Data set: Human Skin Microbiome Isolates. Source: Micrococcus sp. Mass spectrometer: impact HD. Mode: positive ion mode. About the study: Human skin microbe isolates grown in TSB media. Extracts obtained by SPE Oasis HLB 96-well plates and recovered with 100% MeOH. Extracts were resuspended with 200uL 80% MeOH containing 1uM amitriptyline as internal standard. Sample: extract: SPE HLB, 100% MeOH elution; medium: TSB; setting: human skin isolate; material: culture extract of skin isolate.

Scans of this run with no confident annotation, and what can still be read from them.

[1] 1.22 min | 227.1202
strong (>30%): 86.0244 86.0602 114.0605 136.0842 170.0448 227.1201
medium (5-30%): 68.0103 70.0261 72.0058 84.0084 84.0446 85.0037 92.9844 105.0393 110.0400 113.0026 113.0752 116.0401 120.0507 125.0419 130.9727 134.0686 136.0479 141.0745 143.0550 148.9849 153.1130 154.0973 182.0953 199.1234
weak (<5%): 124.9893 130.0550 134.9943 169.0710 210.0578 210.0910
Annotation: Small ions: 153.1130 C7H13N4+, 86.0602 C4H8NO+, 84.0446 C4H6NO+.

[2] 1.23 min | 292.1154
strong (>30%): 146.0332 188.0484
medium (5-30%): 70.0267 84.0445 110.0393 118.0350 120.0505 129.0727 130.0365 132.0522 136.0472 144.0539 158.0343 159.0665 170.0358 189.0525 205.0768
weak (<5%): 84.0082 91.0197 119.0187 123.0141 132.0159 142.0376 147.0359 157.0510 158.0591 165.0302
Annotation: Small ions: 159.0665 C8H7N4+, 84.0445 C4H6NO+.

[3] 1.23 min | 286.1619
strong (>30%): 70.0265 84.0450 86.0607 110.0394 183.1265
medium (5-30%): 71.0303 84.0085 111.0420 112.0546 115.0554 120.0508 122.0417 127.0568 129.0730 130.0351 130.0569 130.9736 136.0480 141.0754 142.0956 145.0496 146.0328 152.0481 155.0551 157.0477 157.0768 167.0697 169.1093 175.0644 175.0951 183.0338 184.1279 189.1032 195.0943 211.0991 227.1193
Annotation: Small ions: 84.0085 C3H2NO2+.

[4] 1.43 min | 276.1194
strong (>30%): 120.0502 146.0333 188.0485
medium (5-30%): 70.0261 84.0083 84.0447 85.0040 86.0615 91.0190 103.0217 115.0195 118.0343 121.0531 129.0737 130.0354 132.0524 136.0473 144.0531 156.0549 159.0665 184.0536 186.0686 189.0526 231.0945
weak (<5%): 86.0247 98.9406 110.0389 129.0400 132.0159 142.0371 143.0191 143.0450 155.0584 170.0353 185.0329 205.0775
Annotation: Small ions: 159.0665 C8H7N4+, 84.0447 C4H6NO+, 84.0083 C3H2NO2+.

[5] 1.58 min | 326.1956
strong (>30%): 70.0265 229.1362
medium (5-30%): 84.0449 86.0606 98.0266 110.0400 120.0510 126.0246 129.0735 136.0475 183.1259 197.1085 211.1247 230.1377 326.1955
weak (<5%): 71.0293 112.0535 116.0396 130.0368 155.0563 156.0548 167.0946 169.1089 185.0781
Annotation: Small ions: 86.0606 C4H8NO+, 84.0449 C4H6NO+.

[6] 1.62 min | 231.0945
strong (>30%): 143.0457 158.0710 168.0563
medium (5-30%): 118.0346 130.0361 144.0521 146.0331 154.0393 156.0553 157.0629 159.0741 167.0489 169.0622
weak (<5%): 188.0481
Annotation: No confident match or formula.

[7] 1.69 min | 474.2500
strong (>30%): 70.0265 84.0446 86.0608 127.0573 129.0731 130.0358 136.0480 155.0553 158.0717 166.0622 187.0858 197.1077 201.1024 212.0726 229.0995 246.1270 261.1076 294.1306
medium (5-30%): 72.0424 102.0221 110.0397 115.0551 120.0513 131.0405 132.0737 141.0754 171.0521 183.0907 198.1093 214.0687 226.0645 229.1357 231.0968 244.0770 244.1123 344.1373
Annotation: Small ions: 158.0717 C9H8N3+, 84.0446 C4H6NO+.

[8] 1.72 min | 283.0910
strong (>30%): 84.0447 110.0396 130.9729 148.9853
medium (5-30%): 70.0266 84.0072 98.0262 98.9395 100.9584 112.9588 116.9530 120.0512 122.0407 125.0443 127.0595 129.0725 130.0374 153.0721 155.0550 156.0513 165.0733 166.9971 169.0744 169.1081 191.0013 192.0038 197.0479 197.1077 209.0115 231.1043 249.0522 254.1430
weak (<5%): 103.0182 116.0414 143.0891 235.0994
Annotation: Small ions: 84.0447 C4H6NO+.

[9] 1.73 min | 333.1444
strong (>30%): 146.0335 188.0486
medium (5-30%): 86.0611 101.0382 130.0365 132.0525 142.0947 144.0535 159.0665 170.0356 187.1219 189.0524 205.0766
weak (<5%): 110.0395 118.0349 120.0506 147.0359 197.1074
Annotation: Small ions: 159.0665 C8H7N4+, 101.0382 C8H5+.

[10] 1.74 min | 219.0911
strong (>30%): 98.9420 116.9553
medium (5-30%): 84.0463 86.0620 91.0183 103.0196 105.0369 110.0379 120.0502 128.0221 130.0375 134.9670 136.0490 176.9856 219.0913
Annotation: Reads as inorganic or metal-containing ion. This scan alone may not settle the call.

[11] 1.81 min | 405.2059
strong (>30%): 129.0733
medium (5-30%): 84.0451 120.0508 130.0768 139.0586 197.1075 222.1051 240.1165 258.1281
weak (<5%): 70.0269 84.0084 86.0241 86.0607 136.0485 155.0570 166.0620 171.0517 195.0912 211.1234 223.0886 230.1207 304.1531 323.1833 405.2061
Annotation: Likely magnesium adduct ion: MgC14H34N2O8Na+.

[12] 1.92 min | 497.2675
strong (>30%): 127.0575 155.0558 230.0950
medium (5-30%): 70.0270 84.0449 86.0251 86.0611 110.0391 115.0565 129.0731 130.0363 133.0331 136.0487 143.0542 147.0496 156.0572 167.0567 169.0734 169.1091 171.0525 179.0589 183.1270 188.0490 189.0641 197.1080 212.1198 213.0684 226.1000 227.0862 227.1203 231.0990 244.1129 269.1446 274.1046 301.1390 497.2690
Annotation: Small ions: 167.0567 C6H7N4O2+, 84.0449 C4H6NO+.

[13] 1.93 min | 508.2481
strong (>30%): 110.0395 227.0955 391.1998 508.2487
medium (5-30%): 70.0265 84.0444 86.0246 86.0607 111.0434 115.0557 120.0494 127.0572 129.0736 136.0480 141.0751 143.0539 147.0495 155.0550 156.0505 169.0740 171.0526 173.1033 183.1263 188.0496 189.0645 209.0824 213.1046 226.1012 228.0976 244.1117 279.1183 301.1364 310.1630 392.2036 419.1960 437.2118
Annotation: Small ions: 173.1033 C6H13N4O2+, 84.0444 C4H6NO+.

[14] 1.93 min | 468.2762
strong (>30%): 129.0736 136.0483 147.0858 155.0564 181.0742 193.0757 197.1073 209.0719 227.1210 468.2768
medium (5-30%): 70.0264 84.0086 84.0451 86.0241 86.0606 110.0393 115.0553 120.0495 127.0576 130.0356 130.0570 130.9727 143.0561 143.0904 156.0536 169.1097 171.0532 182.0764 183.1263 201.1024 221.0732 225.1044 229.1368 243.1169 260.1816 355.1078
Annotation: Small ions: 86.0606 C4H8NO+, 86.0241 C3H4NO2+.

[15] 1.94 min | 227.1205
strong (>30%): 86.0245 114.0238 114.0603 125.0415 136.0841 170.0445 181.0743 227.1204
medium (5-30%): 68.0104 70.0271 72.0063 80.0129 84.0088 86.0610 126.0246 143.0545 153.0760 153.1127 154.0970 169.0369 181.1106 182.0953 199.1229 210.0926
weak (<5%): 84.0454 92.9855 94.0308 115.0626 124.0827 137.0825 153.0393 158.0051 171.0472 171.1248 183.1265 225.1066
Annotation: Small ions: 80.0129 C4H2NO+.

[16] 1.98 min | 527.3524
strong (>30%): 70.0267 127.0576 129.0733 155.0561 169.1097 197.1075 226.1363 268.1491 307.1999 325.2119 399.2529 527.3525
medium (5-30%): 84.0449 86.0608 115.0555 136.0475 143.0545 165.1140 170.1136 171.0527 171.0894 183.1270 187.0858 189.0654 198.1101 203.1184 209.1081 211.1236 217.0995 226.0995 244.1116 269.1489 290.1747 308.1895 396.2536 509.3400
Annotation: Precursor loses H2O to 509.3400. Small ions: 84.0449 C4H6NO+.
